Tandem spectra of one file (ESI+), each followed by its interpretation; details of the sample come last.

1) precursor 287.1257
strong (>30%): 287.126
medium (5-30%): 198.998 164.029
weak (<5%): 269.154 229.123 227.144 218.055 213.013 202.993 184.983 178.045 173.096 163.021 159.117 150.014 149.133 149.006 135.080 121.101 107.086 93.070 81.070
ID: Ion formula C15H20NaO4+; adduct and structure open. Another ion of the same compound would help confirm this. RT 7.3 min.

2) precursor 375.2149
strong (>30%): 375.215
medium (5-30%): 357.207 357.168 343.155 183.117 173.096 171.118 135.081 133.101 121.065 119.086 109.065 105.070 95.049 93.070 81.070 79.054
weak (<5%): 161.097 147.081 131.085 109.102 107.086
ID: Ion C20H32NaO5+, likely [M+Na]+ of C20H32O5; structure open. A better scan would help confirm this. Confidence 0.78. RT 7.4 min.
Candidates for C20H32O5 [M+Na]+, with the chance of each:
- PGI2, CCCCCC(O)C=CC1C(O)CC2OC(=CCCCC(=O)O)CC21, p=0.32
- PGF3alpha (LMFA03010138), CCC=CCC(O)C=CC1C(O)CC(O)C1CC=CCCCC(=O)O, p=0.07
- something else, p=0.61
Peak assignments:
- 375.215 precursor
- 183.117 C14H15+ (C6H17NaO5 lost)
- 173.096 C12H13O+
- 171.118 C13H15+
- 161.097 C11H13O+
- 147.081 C10H11O+
- 135.081 C9H11O+
- 133.101 C10H13+
- 131.085 C10H11+
- 121.065 C8H9O+
- 119.086 C9H11+
- 109.102 C8H13+
- 109.065 C7H9O+
- 107.086 C8H11+
- 105.070 C8H9+
- 95.049 C6H7O+
- 93.070 C7H9+
- 81.070 C6H9+
- 79.054 C6H7+

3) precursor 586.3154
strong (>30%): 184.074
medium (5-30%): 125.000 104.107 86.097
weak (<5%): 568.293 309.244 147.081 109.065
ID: Small ions: 104.107 C5H14NO+, 86.097 C5H12N+. Commonly read as 104.107 (choline), though other structures fit. Tentative formulas, best first: C29H49NO9P+ (96% of fragment height). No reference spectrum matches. RT 7.7 min.

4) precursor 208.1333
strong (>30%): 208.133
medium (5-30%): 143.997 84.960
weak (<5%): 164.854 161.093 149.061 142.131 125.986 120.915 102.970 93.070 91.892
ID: Best ion formula, uncertain: C12H18NO2+. The call may need more than this one scan. RT 8.0 min.

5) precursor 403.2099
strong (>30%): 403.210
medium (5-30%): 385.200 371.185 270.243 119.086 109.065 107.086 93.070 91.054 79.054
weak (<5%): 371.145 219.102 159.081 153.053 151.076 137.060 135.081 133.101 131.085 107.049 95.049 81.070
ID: Best ion formula, uncertain: C21H32NaO6+. Another ion of the same compound would help confirm this. Confidence 0.50. RT 8.0 min.
Peak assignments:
- 403.210 precursor
- 219.102 C13H15O3+ (C8H17NaO3 lost)
- 159.081 C11H11O+
- 151.076 C9H11O2+
- 137.060 C8H9O2+
- 135.081 C9H11O+
- 133.101 C10H13+
- 131.085 C10H11+
- 119.086 C9H11+
- 109.065 C7H9O+
- 107.086 C8H11+
- 107.049 C7H7O+
- 95.049 C6H7O+
- 93.070 C7H9+
- 91.054 C7H7+
- 81.070 C6H9+
- 79.054 C6H7+

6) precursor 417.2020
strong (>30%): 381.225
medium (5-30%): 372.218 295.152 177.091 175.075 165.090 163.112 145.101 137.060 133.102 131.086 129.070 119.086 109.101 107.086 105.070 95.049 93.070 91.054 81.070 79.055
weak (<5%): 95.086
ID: Neutral losses: HCl to 381.225. Small ions: 163.112 C11H15O+, 145.101 C11H13+, 137.060 C8H9O2+, 133.102 C10H13+, 131.086 C10H11+, 129.070 C10H9+, 119.086 C9H11+, 109.101 C8H13+, 107.086 C8H11+, 105.070 C8H9+, 95.049 C6H7O+, 93.070 C7H9+, 91.054 C7H7+, 81.070 C6H9+, 79.055 C6H7+. No formula scored well. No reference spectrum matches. RT 8.1 min.

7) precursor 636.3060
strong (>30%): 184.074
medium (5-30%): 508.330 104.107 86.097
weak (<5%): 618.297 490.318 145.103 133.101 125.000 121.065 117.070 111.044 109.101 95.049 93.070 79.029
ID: Small ions: 104.107 C5H14NO+, 86.097 C5H12N+. Commonly read as 104.107 (choline), though other structures fit. No formula scored well. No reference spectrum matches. RT 8.1 min.

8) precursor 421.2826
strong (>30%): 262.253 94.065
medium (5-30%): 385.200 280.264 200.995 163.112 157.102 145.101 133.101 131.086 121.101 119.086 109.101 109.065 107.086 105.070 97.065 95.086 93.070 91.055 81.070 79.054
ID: Ion C20H42N2O5P+, likely [M+H]+ of C20H41N2O5P; structure open. A better scan would help confirm this. Confidence 0.91. RT 8.1 min.
Candidates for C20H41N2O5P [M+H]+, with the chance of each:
- CCCCCCCCCC=CCCC=CC(O)C(N)COP(=O)(O)OCCN (in silico), p=0.14
- something else, p=0.86
Peak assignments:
- 280.264 C18H34NO+ (C2H8NO4P lost)
- 262.253 C18H32N+ (C2H10NO5P lost)
- 163.112 C11H15O+
- 145.101 C11H13+
- 133.101 C10H13+
- 131.086 C10H11+
- 121.101 C9H13+
- 119.086 C9H11+
- 109.101 C8H13+
- 109.065 C7H9O+
- 107.086 C8H11+
- 105.070 C8H9+
- 97.065 C6H9O+
- 95.086 C7H11+
- 94.065 C6H8N+
- 93.070 C7H9+
- 91.055 C7H7+
- 81.070 C6H9+
- 79.054 C6H7+

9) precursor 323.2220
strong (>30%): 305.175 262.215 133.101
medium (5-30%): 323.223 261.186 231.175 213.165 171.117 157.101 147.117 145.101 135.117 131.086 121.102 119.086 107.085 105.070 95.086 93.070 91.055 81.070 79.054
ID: Ion formula C19H31O4+; adduct and structure open. Confidence 0.99. RT 8.2 min.
Peak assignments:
- 323.223 precursor
- 261.186 C17H25O2+ (C2H6O2 lost)
- 231.175 C16H23O+ (C3H8O3 lost)
- 213.165 C16H21+ (C3H10O4 lost)
- 171.117 C13H15+ (C6H16O4 lost)
- 157.101 C12H13+ (C7H18O4 lost)
- 147.117 C11H15+ (C8H16O4 lost)
- 145.101 C11H13+ (C8H18O4 lost)
- 135.117 C10H15+ (C9H16O4 lost)
- 133.101 C10H13+ (C9H18O4 lost)
- 131.086 C10H11+ (C9H20O4 lost)
- 121.102 C9H13+
- 119.086 C9H11+
- 107.085 C8H11+
- 105.070 C8H9+
- 95.086 C7H11+
- 93.070 C7H9+
- 91.055 C7H7+
- 81.070 C6H9+
- 79.054 C6H7+

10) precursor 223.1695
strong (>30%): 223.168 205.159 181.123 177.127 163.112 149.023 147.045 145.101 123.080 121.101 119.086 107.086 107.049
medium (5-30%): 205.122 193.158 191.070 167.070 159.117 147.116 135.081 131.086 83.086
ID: Neutral losses: H2O to 205.159, CH2O to 193.158, C3H6 to 181.123, C2H6O to 177.127. Tentative formulas, best first: C14H23O2+ (74% of fragment height). Assuming C14H23O2+: peaks explained: 205.159 C14H21O+, 193.158 C13H21O+, 181.123 C11H17O2+, 177.127 C12H17O+, 163.112 C11H15O+, 159.117 C12H15+, 147.116 C11H15+, 145.101 C11H13+, 135.081 C9H11O+, 123.080 C8H11O+, 121.101 C9H13+, 119.086 C9H11+, 107.086 C8H11+, 107.049 C7H7O+, 83.086 C6H11+. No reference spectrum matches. RT 8.2 min.

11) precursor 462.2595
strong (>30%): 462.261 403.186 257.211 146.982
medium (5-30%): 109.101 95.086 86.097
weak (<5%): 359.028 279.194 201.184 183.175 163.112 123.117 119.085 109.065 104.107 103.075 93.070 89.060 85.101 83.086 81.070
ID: A weak lead: LPC 12:0, C20H42NO7P, [M+Na]+. Confidence 0.52. RT 8.3 min.
Peak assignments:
- 462.261 precursor
- 403.186 C17H33NaO7P+ (C3H9N lost)
- 257.211 C15H29O3+
- 183.175 C12H23O+
- 146.982 C2H5NaO4P+
- 109.101 C8H13+
- 95.086 C7H11+
- 86.097 C5H12N+

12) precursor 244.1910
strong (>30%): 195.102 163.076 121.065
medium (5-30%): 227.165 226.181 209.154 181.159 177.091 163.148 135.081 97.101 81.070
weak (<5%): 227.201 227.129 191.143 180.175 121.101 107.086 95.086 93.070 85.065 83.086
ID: Best ion formula, uncertain: C13H26NO3+. Some main peaks are unassigned, so the spectrum may be mixed. RT 8.5 min.

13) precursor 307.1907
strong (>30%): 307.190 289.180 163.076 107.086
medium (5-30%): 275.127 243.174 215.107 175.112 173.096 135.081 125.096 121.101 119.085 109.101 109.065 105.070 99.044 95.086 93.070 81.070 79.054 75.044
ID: A weak lead: FA 18:5;O2, C18H26O4, [M+H]+. Confidence 0.55. RT 8.7 min.
Peak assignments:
- 307.190 precursor
- 289.180 C18H25O3+ (H2O lost)
- 243.174 C17H23O+ (CH2O2 + H2O lost)
- 175.112 C12H15O+ (C6H12O3 lost)
- 173.096 C12H13O+ (C6H14O3 lost)
- 163.076 C10H11O2+ (C8H16O2 lost)
- 135.081 C9H11O+ (C9H16O3 lost)
- 125.096 C8H13O+ (C10H14O3 lost)
- 121.101 C9H13+ (C9H14O4 lost)
- 119.085 C9H11+ (C9H16O4 lost)
- 109.101 C8H13+ (C10H14O4 lost)
- 109.065 C7H9O+ (C11H18O3 lost)
- 107.086 C8H11+
- 105.070 C8H9+
- 99.044 C5H7O2+
- 95.086 C7H11+
- 93.070 C7H9+
- 81.070 C6H9+
- 79.054 C6H7+
- 75.044 C3H7O2+

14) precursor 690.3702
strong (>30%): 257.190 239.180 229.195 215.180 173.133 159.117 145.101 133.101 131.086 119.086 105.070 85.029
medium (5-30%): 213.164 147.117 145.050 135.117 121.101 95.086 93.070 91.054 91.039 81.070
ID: Best ion formula, uncertain: C33H56NO14+. RT 8.9 min.
Peak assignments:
- 257.190 C18H25O+
- 239.180 C18H23+
- 229.195 C17H25+
- 215.180 C16H23+
- 213.164 C16H21+
- 173.133 C13H17+
- 159.117 C12H15+
- 147.117 C11H15+
- 145.101 C11H13+
- 145.050 C6H9O4+
- 135.117 C10H15+
- 133.101 C10H13+
- 131.086 C10H11+
- 121.101 C9H13+
- 119.086 C9H11+
- 105.070 C8H9+
- 95.086 C7H11+
- 93.070 C7H9+
- 91.054 C7H7+
- 91.039 C3H7O3+
- 85.029 C4H5O2+
- 81.070 C6H9+

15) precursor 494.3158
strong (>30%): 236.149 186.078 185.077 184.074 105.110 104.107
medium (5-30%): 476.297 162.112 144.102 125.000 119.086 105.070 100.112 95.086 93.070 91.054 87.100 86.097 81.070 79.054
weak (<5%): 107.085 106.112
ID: Small ions: 162.112 C7H16NO3+, 144.102 C7H14NO2+, 119.086 C9H11+, 105.070 C8H9+, 104.107 C5H14NO+, 100.112 C6H14N+, 95.086 C7H11+, 93.070 C7H9+, 91.054 C7H7+, 86.097 C5H12N+, 81.070 C6H9+, 79.054 C6H7+. Commonly read as 104.107 (choline), though other structures fit. No formula scored well. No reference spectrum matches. RT 9.3 min.

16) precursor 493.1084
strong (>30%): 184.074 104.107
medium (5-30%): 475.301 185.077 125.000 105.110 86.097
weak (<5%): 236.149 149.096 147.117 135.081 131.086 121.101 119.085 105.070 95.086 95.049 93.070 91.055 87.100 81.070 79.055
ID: Small ions: 104.107 C5H14NO+, 86.097 C5H12N+. Commonly read as 104.107 (choline), though other structures fit. No formula scored well. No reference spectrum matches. RT 9.4 min.

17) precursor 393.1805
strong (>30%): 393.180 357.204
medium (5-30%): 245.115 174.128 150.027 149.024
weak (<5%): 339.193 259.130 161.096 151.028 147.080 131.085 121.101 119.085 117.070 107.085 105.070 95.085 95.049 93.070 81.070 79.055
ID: Best ion formula, uncertain: C20H31ClNaO4+. Confidence 0.67. RT 9.7 min.
Peak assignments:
- 393.180 precursor
- 357.204 C20H30NaO4+ (HCl lost)
- 259.130 C14H20NaO3+ (C6H11ClO lost)
- 245.115 C13H18NaO3+ (C7H13ClO lost)
- 149.024 C8H5O3+
- 81.070 C6H9+

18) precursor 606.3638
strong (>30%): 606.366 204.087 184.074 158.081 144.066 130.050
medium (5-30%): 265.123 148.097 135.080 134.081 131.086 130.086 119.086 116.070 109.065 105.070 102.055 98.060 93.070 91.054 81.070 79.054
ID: Tentative formulas, best first: C33H52NO9+ (96% of fragment height). Assuming C33H52NO9+: fragments: 265.123 C18H17O2+, 204.087 C8H14NO5+, 158.081 C7H12NO3+, 135.080 C9H11O+, 131.086 C10H11+, 119.086 C9H11+, 109.065 C7H9O+, 105.070 C8H9+, 93.070 C7H9+, 91.054 C7H7+, 81.070 C6H9+, 79.054 C6H7+. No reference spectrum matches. RT 9.8 min.

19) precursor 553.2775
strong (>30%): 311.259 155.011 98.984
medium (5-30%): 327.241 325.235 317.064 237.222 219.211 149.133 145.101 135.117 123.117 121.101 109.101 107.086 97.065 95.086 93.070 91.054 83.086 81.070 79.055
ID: A weak lead: LPI 16:1, C25H47O12P, [M+H-H2O]+. Confidence 0.67. RT 9.9 min.
Peak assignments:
- 317.064 C9H18O10P+
- 311.259 C19H35O3+
- 237.222 C16H29O+
- 219.211 C16H27+
- 155.011 C3H8O5P+
- 149.133 C11H17+
- 145.101 C11H13+
- 135.117 C10H15+
- 123.117 C9H15+
- 121.101 C9H13+
- 109.101 C8H13+
- 107.086 C8H11+
- 98.984 H4O4P+
- 97.065 C6H9O+
- 95.086 C7H11+
- 93.070 C7H9+
- 91.054 C7H7+
- 83.086 C6H11+
- 81.070 C6H9+
- 79.055 C6H7+

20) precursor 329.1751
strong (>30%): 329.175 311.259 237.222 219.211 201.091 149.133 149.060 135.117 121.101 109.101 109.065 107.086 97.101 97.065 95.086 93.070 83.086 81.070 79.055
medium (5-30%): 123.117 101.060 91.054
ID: Ion formula C20H25O4+; adduct and structure open. A better scan would help confirm this. Confidence 0.95. RT 9.9 min.
Peak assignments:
- 329.175 precursor
- 201.091 C13H13O2+ (C7H12O2 lost)
- 149.133 C11H17+ (C9H8O4 lost)
- 149.060 C9H9O2+ (C11H16O2 lost)
- 135.117 C10H15+ (C10H10O4 lost)
- 123.117 C9H15+
- 121.101 C9H13+
- 109.101 C8H13+
- 109.065 C7H9O+
- 107.086 C8H11+
- 101.060 C5H9O2+
- 97.101 C7H13+
- 97.065 C6H9O+
- 95.086 C7H11+
- 93.070 C7H9+
- 91.054 C7H7+
- 83.086 C6H11+
- 81.070 C6H9+
- 79.055 C6H7+

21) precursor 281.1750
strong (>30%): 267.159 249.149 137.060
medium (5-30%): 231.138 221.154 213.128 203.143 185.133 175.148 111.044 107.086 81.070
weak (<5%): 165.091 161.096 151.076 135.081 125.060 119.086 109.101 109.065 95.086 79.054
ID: Ion C16H25O4+, likely [M+H]+ of C16H24O4; structure open. Confidence 0.86. RT 10.2 min.
Peak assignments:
- 267.159 C15H23O4+ (CH2 lost)
- 249.149 C15H21O3+ (CH4O lost)
- 231.138 C15H19O2+ (CH6O2 lost)
- 221.154 C14H21O2+ (C2H4O2 lost)
- 213.128 C15H17O+ (CH8O3 lost)
- 203.143 C14H19O+ (C2H6O3 lost)
- 185.133 C14H17+ (C2H8O4 lost)
- 175.148 C13H19+ (C3H6O4 lost)
- 151.076 C9H11O2+ (C7H14O2 lost)
- 137.060 C8H9O2+ (C8H16O2 lost)
- 125.060 C7H9O2+ (C9H16O2 lost)
- 119.086 C9H11+ (C7H14O4 lost)
- 111.044 C6H7O2+ (C10H18O2 lost)
- 109.101 C8H13+ (C8H12O4 lost)
- 107.086 C8H11+ (C8H14O4 lost)
- 95.086 C7H11+ (C9H14O4 lost)
- 81.070 C6H9+
- 79.054 C6H7+

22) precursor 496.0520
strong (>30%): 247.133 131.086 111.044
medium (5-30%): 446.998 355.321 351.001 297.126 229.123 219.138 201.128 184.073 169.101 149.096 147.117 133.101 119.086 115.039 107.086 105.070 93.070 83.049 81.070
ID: Small ions: 169.101 C13H13+, 149.096 C10H13O+, 147.117 C11H15+, 133.101 C10H13+, 131.086 C10H11+, 119.086 C9H11+, 115.039 C5H7O3+, 111.044 C6H7O2+, 107.086 C8H11+, 105.070 C8H9+, 93.070 C7H9+, 83.049 C5H7O+, 81.070 C6H9+. Tentative formulas, best first: C15H20N3O12P2+ (92% of fragment height). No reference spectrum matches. RT 10.3 min.

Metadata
Source given for the study: Ocean Environmental Samples
Mass spectrometer: Q Exactive
Study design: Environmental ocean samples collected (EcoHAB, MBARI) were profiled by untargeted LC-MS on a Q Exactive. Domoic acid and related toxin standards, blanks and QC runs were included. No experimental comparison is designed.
Method: Q Exactive
Title: 220420 EcoHABMBARI0421 EnvMetabOrbi
Accession: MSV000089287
